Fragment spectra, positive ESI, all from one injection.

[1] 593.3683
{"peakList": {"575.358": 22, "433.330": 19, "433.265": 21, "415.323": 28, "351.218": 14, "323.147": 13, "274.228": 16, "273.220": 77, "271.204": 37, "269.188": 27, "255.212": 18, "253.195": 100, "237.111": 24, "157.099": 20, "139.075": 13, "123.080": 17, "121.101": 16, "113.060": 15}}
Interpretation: Likely formula C33H52O9 ([M+H]+, ion C33H53O9+). Elutes at 253 s.
Peak formulas, by exact mass: 113.060 C6H9O2+ | 121.101 C9H13+ | 139.075 C8H11O2+ | 237.111 C13H17O4+ | 253.195 C19H25+ | 269.188 C19H25O+ | 271.204 C19H27O+ | 273.220 C19H29O+ | 274.228 C19H30O+• | 323.147 C17H23O6+ | 433.330 C27H45O4+ | 575.358 C33H51O8+
Possible structures for C33H52O9 [M+H]+ (probability): CC1CCC2(OC1)OC1CC3C4CC=C5CC(OC(=O)C(O)C(O)C(O)C(O)CO)CCC5(C)C4CCC3(C)C1C2C: 6% | nuatigenin 3-glucopyranoside, CC1C2C(CC3C4CC=C5CC(OC6OC(CO)C(O)C(O)C6O)CCC5(C)C4CCC32C)OC12CCC(C)(CO)O2: 4% | not listed: 90%

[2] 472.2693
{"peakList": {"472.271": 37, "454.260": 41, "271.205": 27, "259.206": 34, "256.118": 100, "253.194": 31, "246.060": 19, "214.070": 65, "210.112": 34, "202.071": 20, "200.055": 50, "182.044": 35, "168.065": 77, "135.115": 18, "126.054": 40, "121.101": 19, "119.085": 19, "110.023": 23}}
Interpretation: Tentative composition C27H38NO6+. Elutes at 283 s.
Peak formulas, by exact mass: 110.023 C5H4NO2+ | 119.085 C9H11+ | 121.101 C9H13+ | 126.054 C6H8NO2+ | 135.115 C10H15+ | 168.065 C8H10NO3+ | 182.044 C8H8NO4+ | 200.055 C8H10NO5+ | 210.112 C11H16NO3+ | 214.070 C9H12NO5+ | 253.194 C19H25+ | 259.206 C18H27O+ | 271.205 C19H27O+ | 472.271 precursor

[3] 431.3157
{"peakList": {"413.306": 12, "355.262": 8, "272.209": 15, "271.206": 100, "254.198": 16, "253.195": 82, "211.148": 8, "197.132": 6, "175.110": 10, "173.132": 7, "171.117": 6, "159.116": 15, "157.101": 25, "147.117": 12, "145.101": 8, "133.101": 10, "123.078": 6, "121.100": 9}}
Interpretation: Likely formula C27H42O4 ([M+H]+, ion C27H43O4+). Class: Steroids and steroid derivatives. Elutes at 298 s.
Peak formulas, by exact mass: 121.100 C9H13+ | 133.101 C10H13+ | 145.101 C11H13+ | 147.117 C11H15+ | 157.101 C12H13+ | 159.116 C12H15+ | 171.117 C13H15+ | 173.132 C13H17+ | 175.110 C12H15O+ | 197.132 C15H17+ | 211.148 C16H19+ | 253.195 C19H25+ | 355.262 C24H35O2+

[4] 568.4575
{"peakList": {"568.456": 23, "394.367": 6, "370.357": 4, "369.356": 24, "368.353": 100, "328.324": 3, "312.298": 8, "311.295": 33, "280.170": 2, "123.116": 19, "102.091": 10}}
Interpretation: Tentative composition C33H62NO6+. A better scan would help confirm this. Elutes at 337 s.

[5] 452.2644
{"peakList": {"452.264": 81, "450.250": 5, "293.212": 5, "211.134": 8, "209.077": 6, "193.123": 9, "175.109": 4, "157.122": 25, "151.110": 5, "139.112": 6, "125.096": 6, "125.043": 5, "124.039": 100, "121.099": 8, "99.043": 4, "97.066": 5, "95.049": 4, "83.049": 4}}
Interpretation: Low-mass fragments fit 157.122 C9H17O2+, 125.096 C8H13O+. Elutes at 210 s.

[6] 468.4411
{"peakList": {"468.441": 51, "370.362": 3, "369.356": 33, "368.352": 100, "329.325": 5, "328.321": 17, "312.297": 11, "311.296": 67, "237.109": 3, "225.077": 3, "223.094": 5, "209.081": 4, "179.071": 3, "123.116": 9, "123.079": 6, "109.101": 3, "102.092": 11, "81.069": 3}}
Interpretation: The ion is C29H58NO3+. A better scan would help confirm this. Elutes at 333 s.
Peak formulas, by exact mass: 102.092 C5H12NO+ | 123.116 C9H15+ | 328.321 C20H42NO2+ | 368.352 C23H46NO2+ | 468.441 precursor

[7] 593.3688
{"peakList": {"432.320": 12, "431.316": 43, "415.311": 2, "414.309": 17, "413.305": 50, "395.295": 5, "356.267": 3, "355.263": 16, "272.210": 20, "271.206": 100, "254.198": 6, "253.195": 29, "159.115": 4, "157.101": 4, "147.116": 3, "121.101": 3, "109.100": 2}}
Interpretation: [M+H]+ of C33H52O9; a weak lead is CC1C2C(CC3C4CC=C5CC(O)CCC5(C)C4CCC32C)OC12CCC(C)(COC1OC(CO)C(O)C(O)C1O)O2 or something close to it. Class: Steroids and steroid derivatives. Elutes at 247 s.
Peak formulas, by exact mass: 157.101 C12H13+ | 253.195 C19H25+ | 271.206 C19H27O+ | 355.263 C24H35O2+ | 431.316 C27H43O4+

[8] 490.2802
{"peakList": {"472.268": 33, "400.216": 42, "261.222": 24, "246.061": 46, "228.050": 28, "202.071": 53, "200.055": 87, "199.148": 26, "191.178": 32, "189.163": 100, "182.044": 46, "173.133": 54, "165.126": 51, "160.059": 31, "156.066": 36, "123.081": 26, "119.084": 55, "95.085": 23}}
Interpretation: Tentative composition C27H40NO7+. Elutes at 257 s.
Peak formulas, by exact mass: 95.085 C7H11+ | 156.066 C7H10NO3+ | 160.059 C6H10NO4+ | 165.126 C11H17O+ | 182.044 C8H8NO4+ | 189.163 C14H21+ | 191.178 C14H23+ | 199.148 C15H19+ | 200.055 C8H10NO5+ | 246.061 C9H12NO7+ | 472.268 C27H38NO6+

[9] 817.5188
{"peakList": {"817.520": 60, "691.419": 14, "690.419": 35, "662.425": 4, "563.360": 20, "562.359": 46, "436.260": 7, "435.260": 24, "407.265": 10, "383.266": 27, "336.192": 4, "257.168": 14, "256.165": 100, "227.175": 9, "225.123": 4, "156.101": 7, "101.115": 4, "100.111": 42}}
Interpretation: Low-mass fragments fit 156.101 C8H14NO2+, 100.111 C6H14N+. Elutes at 281 s.

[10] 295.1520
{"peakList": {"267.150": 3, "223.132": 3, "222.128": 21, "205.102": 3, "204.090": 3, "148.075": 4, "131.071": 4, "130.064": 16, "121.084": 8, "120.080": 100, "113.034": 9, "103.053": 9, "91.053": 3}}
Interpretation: Low-mass fragments fit 130.064 C9H8N+, 120.080 C8H10N+, 103.053 C8H7+. Possible markers: 130.064 (indole methylene), 120.080 (phenylalanine immonium). Elutes at 205 s.

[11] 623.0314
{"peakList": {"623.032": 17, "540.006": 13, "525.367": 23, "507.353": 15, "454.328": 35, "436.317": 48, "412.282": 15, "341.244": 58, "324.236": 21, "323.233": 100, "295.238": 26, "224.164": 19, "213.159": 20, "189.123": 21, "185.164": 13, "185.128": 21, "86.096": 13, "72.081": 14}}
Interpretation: Low-mass fragments fit 86.096 C5H12N+, 72.081 C4H10N+. Elutes at 304 s.

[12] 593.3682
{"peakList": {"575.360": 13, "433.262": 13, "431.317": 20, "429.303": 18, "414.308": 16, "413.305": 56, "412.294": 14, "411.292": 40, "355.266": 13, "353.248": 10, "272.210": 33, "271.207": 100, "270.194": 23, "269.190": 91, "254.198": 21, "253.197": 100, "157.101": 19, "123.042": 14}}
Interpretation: The ion is C33H53O9+. A better scan would help confirm this. Elutes at 251 s.

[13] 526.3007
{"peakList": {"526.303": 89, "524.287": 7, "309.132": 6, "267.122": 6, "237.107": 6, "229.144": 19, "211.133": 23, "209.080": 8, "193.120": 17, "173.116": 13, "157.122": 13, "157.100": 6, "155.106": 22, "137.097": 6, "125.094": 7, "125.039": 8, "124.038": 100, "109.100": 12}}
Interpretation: Low-mass fragments fit 157.122 C9H17O2+, 157.100 C12H13+, 155.106 C9H15O2+, 109.100 C8H13+. Elutes at 204 s.

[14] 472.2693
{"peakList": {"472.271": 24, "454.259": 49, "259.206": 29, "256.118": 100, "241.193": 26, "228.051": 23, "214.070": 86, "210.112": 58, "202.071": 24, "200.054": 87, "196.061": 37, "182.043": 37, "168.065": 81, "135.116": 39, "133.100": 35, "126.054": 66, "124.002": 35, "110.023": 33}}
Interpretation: Tentative composition C27H38NO6+. Elutes at 286 s.
Peak formulas, by exact mass: 110.023 C5H4NO2+ | 126.054 C6H8NO2+ | 133.100 C10H13+ | 135.116 C10H15+ | 168.065 C8H10NO3+ | 200.054 C8H10NO5+ | 210.112 C11H16NO3+ | 214.070 C9H12NO5+ | 256.118 C12H18NO5+ | 454.259 C27H36NO5+ | 472.271 precursor

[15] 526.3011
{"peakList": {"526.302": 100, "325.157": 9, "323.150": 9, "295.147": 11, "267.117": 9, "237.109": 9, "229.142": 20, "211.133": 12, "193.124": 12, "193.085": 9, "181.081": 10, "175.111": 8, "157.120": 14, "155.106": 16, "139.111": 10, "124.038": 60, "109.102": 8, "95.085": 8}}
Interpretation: Low-mass fragments fit 155.106 C9H15O2+, 95.085 C7H11+. Elutes at 206 s.

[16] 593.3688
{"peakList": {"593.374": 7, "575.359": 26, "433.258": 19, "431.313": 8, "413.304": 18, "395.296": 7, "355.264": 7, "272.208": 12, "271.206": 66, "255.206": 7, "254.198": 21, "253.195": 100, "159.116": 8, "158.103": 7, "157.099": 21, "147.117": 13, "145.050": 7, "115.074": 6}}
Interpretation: Likely formula C33H52O9 ([M+H]+, ion C33H53O9+). Class: Steroids and steroid derivatives. A better scan would help confirm this. Elutes at 236 s.
Peak formulas, by exact mass: 115.074 C6H11O2+ | 147.117 C11H15+ | 159.116 C12H15+ | 253.195 C19H25+ | 413.304 C27H41O3+ | 431.313 C27H43O4+ | 433.258 C25H37O6+

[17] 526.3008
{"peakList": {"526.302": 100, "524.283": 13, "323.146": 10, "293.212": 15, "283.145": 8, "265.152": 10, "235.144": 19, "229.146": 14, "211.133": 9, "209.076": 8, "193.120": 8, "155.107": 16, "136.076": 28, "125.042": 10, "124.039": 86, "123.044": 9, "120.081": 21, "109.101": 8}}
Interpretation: Low-mass fragments fit 155.107 C9H15O2+, 124.039 C6H6NO2+, 120.081 C8H10N+, 109.101 C8H13+. Possible markers: 120.081 (phenylalanine immonium). Elutes at 200 s.

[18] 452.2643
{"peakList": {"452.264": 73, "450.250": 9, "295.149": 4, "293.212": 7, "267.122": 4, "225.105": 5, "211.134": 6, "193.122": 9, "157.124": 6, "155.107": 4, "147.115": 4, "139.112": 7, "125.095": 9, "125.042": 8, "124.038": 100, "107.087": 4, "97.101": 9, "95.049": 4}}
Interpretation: Low-mass fragments fit 139.112 C9H15O+, 97.101 C7H13+. Elutes at 204 s.

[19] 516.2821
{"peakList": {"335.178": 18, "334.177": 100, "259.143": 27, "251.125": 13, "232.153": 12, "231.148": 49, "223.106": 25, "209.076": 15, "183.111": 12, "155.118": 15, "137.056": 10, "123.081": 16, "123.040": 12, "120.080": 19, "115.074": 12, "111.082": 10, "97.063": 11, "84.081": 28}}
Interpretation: Likely formula C26H37N5O6 ([M+H]+, ion C26H38N5O6+). Elutes at 317 s.
Peak formulas, by exact mass: 84.081 C5H10N+ | 115.074 C6H11O2+ | 120.080 C8H10N+ | 137.056 C3H9N2O4+ | 155.118 C8H15N2O+ | 183.111 C9H15N2O2+ | 209.076 C6H13N2O6+ | 223.106 C11H15N2O3+ | 231.148 C14H19N2O+ | 251.125 C12H17N3O3+• | 259.143 C15H19N2O2+

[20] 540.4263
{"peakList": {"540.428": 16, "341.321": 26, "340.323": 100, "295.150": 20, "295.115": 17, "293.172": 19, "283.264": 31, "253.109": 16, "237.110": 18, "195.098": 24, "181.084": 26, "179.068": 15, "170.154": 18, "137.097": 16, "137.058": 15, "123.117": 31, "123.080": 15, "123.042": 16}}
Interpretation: Tentative composition C31H58NO6+. A better scan would help confirm this. Elutes at 321 s.

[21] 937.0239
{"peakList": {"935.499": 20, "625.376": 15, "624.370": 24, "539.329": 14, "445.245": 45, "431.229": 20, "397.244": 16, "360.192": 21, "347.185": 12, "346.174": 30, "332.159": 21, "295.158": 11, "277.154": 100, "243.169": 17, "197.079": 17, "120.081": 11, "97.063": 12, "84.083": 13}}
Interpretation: Low-mass fragments fit 120.081 C8H10N+. Elutes at 318 s.

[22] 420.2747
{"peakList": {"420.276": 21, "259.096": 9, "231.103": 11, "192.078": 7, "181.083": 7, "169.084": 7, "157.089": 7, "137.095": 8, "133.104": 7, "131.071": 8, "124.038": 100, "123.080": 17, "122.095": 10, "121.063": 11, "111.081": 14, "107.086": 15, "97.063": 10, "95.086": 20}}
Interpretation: Tentative composition C24H38NO5+. Elutes at 236 s.
Peak formulas, by exact mass: 107.086 C8H11+ | 111.081 C7H11O+ | 121.063 C8H9O+ | 122.095 C8H12N+ | 124.038 C6H6NO2+ | 137.095 C9H13O+ | 231.103 C17H13N+• | 420.276 precursor
Possible structures for C24H34O5 [M+NH4]+ (probability): Clascoterone, CCC(=O)OC1(C(=O)CO)CCC2C3CCC4=CC(=O)CCC4(C)C3CCC21C: 26% | CC(=O)OCC(=O)C1(O)CCC2C3CC(C)C4=CC(=O)CCC4(C)C3CCC21C: 6% | CC(=O)OC1(OC(C)=O)CCC2C3CC(C)C4=CC(=O)CCC4(C)C3CCC21C: 4% | not listed: 64%

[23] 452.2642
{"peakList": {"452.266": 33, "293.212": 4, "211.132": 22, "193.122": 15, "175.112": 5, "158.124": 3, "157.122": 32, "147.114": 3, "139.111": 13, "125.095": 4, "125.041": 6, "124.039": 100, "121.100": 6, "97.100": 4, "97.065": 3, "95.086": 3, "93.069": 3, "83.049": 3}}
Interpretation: Formula candidates: C24H38NO7+ (84% of fragment height). If C24H38NO7+: main product ions: 211.132 C12H19O3+, 193.122 C12H17O2+, 175.112 C12H15O+, 157.122 C9H17O2+, 139.111 C9H15O+, 121.100 C9H13+, 97.100 C7H13+. Elutes at 211 s.

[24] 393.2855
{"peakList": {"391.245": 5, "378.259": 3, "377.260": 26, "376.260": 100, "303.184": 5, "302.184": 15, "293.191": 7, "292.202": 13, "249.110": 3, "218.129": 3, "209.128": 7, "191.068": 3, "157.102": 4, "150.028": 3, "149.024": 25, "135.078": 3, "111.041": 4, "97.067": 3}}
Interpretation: [M+NH4]+ of C21H33N3O3; best candidate, uncertain: CC(C)(C)C(=O)Nc1cc(NC(=O)C(C)(C)C)cc(NC(=O)C(C)(C)C)c1. Class: Benzene and substituted derivatives. Elutes at 266 s.
Peak formulas, by exact mass: 209.128 C11H17N2O2+ | 376.260 C21H34N3O3+
Possible structures for C21H33N3O3 [M+NH4]+ (probability): CC(C)(C)C(=O)Nc1cc(NC(=O)C(C)(C)C)cc(NC(=O)C(C)(C)C)c1: 63% | N-[3,5-bis(2-methylbutanoylamino)phenyl]-2-methylbutanamide, CCC(C)C(=O)Nc1cc(NC(=O)C(C)CC)cc(NC(=O)C(C)CC)c1: 5% | not listed: 32%

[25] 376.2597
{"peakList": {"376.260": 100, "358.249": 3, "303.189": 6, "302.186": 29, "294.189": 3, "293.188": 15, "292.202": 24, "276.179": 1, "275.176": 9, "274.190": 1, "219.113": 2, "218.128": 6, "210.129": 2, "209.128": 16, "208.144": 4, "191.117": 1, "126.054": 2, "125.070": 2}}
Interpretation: [M+H]+ of C21H33N3O3, probably CC(C)(C)C(=O)Nc1cc(NC(=O)C(C)(C)C)cc(NC(=O)C(C)(C)C)c1. Class: Benzene and substituted derivatives. Elutes at 264 s.
Peak formulas, by exact mass: 125.070 C6H9N2O+ | 126.054 C6H8NO2+ | 208.144 C11H18N3O+ | 209.128 C11H17N2O2+ | 218.128 C12H16N3O+ | 376.260 precursor
Possible structures for C21H33N3O3 [M+H]+ (probability): CC(C)(C)C(=O)Nc1cc(NC(=O)C(C)(C)C)cc(NC(=O)C(C)(C)C)c1: 71% | not listed: 29%

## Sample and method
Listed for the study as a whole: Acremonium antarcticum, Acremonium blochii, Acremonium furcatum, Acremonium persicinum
Mass spectrometer: impact HD
Preparation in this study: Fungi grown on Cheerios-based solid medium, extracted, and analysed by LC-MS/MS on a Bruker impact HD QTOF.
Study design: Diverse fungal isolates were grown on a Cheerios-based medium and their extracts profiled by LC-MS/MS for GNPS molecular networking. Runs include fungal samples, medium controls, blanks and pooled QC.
Material: fungal culture extract
Medium: Cheerios-based medium
Dataset: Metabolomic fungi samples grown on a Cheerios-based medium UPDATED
Keywords: Metabolomic, fungi, Microbes, Cheerios
Accession: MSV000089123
